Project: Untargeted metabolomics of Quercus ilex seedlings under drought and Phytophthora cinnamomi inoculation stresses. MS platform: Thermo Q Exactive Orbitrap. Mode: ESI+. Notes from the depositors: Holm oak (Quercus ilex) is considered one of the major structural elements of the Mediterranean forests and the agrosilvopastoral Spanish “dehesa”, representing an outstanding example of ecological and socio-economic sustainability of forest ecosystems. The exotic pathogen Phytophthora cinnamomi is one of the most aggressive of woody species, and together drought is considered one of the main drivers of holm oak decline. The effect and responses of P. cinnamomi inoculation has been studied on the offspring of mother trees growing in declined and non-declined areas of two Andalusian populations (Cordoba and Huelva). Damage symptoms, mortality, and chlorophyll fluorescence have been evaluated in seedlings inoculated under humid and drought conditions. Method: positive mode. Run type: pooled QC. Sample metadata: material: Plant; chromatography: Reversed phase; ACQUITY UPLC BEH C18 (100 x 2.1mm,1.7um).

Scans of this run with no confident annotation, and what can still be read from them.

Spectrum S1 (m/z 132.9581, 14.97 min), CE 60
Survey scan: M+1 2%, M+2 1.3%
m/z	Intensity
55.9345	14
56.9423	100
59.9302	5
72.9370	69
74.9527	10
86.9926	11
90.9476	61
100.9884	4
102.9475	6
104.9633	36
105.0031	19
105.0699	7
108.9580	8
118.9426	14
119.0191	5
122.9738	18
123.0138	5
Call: Likely inorganic or metal-containing ion. (p = 0.80)

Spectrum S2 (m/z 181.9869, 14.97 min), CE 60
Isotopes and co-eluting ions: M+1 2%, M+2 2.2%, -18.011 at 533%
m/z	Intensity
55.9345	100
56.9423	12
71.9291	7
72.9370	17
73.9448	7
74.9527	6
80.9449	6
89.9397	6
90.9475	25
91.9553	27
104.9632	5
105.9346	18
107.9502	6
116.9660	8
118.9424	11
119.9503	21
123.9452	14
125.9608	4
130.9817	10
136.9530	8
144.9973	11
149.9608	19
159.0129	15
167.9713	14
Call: Likely inorganic or metal-containing ion. (p = 0.80)

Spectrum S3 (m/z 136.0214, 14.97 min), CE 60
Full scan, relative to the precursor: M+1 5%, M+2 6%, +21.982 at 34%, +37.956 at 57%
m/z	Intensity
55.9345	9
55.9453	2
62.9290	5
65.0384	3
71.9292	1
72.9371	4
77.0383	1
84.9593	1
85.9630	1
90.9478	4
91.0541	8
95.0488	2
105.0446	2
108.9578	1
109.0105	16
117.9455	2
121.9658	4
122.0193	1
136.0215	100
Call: Composition C7H6NS+; not identified further.

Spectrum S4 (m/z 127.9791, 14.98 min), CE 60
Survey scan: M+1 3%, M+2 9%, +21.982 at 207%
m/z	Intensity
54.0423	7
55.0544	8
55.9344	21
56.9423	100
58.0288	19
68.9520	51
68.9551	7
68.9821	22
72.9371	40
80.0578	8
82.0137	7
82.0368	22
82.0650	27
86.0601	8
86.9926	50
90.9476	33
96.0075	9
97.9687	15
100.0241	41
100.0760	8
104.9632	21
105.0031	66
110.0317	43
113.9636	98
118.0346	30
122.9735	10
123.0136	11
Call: Probably not a sample metabolite as such: iron adduct ion, FeC3H6NO+. This scan alone may not settle the call. (p = 0.95)

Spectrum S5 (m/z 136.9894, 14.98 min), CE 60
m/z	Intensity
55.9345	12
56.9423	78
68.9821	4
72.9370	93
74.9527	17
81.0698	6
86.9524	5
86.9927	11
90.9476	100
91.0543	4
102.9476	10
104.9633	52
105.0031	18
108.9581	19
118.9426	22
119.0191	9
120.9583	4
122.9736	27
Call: Likely inorganic or metal-containing ion. (p = 0.80) The spectrum may be mixed.

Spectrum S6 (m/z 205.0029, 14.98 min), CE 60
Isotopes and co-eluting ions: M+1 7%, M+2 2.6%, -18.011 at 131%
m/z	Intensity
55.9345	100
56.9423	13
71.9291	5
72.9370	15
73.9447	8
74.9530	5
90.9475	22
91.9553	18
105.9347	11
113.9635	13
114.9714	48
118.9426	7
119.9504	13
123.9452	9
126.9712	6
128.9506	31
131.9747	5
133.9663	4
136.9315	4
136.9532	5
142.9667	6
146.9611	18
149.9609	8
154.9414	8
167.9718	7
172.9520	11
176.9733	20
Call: Likely inorganic or metal-containing ion. (p = 0.80)

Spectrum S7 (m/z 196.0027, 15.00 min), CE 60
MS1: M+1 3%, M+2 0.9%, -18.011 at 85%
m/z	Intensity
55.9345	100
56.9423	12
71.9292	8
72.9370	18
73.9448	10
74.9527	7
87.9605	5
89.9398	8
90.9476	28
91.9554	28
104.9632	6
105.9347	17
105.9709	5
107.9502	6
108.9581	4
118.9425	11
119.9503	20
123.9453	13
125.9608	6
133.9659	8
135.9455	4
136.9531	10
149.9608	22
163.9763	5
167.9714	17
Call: Likely inorganic or metal-containing ion. (p = 0.80)

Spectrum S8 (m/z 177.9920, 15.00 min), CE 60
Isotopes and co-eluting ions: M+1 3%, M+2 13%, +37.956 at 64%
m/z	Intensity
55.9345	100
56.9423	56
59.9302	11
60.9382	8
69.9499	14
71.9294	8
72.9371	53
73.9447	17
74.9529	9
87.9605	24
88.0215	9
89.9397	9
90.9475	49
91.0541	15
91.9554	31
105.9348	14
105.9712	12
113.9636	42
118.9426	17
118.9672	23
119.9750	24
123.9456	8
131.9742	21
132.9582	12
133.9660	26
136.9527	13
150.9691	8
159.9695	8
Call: Likely inorganic or metal-containing ion. (p = 0.80)

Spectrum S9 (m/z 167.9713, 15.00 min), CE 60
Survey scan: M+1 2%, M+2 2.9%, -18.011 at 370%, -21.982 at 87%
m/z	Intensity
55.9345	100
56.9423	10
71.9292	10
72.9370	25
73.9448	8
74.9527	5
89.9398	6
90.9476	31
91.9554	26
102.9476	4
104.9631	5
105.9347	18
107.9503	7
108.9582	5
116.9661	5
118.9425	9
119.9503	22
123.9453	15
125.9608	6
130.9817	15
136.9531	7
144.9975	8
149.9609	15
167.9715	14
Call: Likely inorganic or metal-containing ion. (p = 0.80)
